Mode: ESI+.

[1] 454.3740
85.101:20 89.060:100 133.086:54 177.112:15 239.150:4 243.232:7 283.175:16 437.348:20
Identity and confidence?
Precursor loses NH3 to 437.348. Assigned ions: 437.348 C23H49O7+, 133.086 C6H13O3+, 89.060 C4H9O2+, 85.101 C6H13+. [M+NH4]+ of C23H48O7; a weak lead is CCCCCCCCCCCOCCOCCOCCOCCOCCOCCO or something close to it. Likely class: Organooxygen compounds. tR 630 s.
Ranked candidates for C23H48O7 [M+NH4]+: CCCCCCCCCCCOCCOCCOCCOCCOCCOCCO 66%; other 34%

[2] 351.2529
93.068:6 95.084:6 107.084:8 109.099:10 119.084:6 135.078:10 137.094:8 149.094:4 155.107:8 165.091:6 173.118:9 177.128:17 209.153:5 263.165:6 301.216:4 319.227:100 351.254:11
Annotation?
Precursor loses CH4O to 319.227. Main product ions: 319.227 C20H31O3+, 177.128 C12H17O+. C21H35O4+; most likely C21H34O4 as [M+H]+. No structure assigned. tR 628 s.

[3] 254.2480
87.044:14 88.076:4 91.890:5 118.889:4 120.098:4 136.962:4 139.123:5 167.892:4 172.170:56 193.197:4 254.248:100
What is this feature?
Main product ions: 172.170 C10H22NO+, 88.076 C4H10NO+. Best ion formula, uncertain: C16H32NO+. tR 634 s.

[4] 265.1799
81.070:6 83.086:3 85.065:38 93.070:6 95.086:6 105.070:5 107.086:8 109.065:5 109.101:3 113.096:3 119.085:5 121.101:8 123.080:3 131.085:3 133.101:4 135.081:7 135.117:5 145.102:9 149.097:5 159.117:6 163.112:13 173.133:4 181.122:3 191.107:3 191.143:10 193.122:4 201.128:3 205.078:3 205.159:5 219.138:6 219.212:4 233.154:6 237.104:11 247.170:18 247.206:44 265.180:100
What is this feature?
Precursor loses H2O to 247.170, CH4O to 233.154, C2H6O to 219.138, C2H4O2 to 205.159. Assigned ions: 247.170 C16H23O2+, 191.143 C13H19O+, 163.112 C11H15O+, 145.102 C11H13+, 107.086 C8H11+, 85.065 C5H9O+. Ion formula C16H25O3+; adduct and structure open. tR 629 s.

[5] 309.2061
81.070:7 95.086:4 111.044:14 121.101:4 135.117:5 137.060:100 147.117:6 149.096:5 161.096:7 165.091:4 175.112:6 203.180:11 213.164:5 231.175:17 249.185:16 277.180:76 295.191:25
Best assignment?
Precursor loses CH4O to 277.180, C2H4O2 to 249.185. Fragments: 295.191 C17H27O4+, 277.180 C17H25O3+, 231.175 C16H23O+, 137.060 C8H9O2+. C18H29O4+; most likely C18H28O4 as [M+H]+. No structure assigned. tR 635 s.

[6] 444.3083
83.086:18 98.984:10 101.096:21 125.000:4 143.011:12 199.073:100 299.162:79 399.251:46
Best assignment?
Precursor loses C2H7N to 399.251. Assigned ions: 399.251 C18H40O7P+, 299.162 C12H28O6P+, 199.073 C6H16O5P+. C20H47NO7P+; most likely C20H43O7P as [M+NH4]+. No structure assigned. tR 621 s.
Ranked candidates for C20H43O7P [M+NH4]+: CCCCCCOCCOP(=O)(OCCOCCCC)OCCOCCCC (in silico) 10%; other 90%

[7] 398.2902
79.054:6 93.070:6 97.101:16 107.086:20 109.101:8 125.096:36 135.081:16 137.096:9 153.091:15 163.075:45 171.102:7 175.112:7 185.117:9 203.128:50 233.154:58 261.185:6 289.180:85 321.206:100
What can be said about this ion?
Peaks explained: 321.206 C19H29O4+, 203.128 C10H19O4+, 163.075 C10H11O2+, 135.081 C9H11O+, 125.096 C8H13O+, 107.086 C8H11+. Best ion formula, uncertain: C22H40NO5+. tR 635 s.

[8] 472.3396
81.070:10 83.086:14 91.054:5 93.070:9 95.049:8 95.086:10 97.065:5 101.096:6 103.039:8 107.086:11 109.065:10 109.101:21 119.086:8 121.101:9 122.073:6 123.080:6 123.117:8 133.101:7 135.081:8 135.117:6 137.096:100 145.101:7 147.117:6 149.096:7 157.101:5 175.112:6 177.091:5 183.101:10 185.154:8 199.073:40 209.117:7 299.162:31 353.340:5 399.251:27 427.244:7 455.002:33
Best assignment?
Small ions: 137.096 C9H13O+, 109.101 C8H13+, 83.086 C6H11+. Formula: undetermined. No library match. tR 621 s.

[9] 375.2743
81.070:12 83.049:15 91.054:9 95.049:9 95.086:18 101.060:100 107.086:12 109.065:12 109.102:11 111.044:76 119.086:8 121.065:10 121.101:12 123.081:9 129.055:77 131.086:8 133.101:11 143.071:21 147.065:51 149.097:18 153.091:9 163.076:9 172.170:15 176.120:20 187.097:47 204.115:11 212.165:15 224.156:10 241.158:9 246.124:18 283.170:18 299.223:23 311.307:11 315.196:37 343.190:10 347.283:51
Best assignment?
Main product ions: 129.055 C6H9O3+, 101.060 C5H9O2+. Best ion formula, uncertain: C20H39O6+. tR 627 s.

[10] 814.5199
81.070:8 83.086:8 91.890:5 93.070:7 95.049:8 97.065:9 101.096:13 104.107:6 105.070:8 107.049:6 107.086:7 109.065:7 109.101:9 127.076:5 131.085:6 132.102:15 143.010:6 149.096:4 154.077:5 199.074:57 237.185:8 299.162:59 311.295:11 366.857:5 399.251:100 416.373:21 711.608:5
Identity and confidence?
Small ions: 132.102 C6H14NO2+, 101.096 C6H13O+, 97.065 C6H9O+. Formula: undetermined. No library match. tR 622 s.

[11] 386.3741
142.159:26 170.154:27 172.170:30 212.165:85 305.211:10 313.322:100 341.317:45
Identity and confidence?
Precursor loses C2H7N to 341.317. Main product ions: 341.317 C20H41N2O2+, 313.322 C19H41N2O+, 212.165 C12H22NO2+, 172.170 C10H22NO+, 170.154 C10H20NO+, 142.159 C9H20N+. Best ion formula, uncertain: C22H48N3O2+. tR 623 s.

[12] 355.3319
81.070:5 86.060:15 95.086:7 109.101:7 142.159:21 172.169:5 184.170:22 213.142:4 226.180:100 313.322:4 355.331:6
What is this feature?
Fragment formulas: 226.180 C13H24NO2+, 184.170 C11H22NO+, 142.159 C9H20N+. C21H43N2O2+; most likely C21H42N2O2 as [M+H]+. No structure assigned. Likely class: Carboxylic acids and derivatives. tR 630 s.

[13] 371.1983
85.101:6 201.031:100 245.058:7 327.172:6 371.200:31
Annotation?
Small ions: 85.101 C6H13+. Formula candidates: C19H32O5P+ (score 0.33, explains 90%). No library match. tR 632 s.

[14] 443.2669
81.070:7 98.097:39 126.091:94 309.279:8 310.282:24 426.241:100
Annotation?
Precursor loses NH3 to 426.241. Small ions: 126.091 C7H12NO+, 98.097 C6H12N+, 81.070 C6H9+. Formula candidates: C22H40N2O5P+ (score 0.40, explains 91%); C27H36N2NaO2+ (score 0.16, explains 84%); C23H40ClN2O4+ (score 0.13, explains 89%). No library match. tR 626 s.

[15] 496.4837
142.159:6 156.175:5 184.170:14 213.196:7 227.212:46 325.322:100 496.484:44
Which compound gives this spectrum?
Main product ions: 325.322 C20H41N2O+, 227.212 C13H27N2O+. C30H62N3O2+; most likely C30H61N3O2 as [M+H]+. No structure assigned. tR 634 s.

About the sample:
Source given for the study: Ocean Environmental Samples
MS platform: Q Exactive
Method: Q Exactive LC-MS
Dataset: 220420 PlumesBlooms EnvMetabOrbi
Tags: Ocean
